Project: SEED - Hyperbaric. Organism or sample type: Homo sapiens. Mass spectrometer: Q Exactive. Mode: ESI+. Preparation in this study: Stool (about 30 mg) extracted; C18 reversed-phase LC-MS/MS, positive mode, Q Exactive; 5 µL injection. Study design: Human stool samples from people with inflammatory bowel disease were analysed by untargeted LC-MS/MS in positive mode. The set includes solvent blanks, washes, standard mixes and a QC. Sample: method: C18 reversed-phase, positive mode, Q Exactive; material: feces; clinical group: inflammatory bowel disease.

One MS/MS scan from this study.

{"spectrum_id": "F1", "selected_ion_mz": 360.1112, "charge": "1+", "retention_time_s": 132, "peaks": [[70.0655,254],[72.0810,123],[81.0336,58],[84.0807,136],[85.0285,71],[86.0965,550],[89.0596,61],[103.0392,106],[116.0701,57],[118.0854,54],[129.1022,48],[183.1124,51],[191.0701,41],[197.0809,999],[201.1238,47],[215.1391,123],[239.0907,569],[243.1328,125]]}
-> By mass alone: 116.0701 C5H10NO2+, 103.0392 C4H7O3+, 89.0596 C4H9O2+, 86.0965 C5H12N+, 85.0285 C4H5O2+, 84.0807 C5H10N+, 81.0336 C5H5O+, 72.0810 C4H10N+, 70.0655 C4H8N+. Possible markers: 86.0965 (leucine or isoleucine immonium), 70.0655 (proline immonium). No formula scored well. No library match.
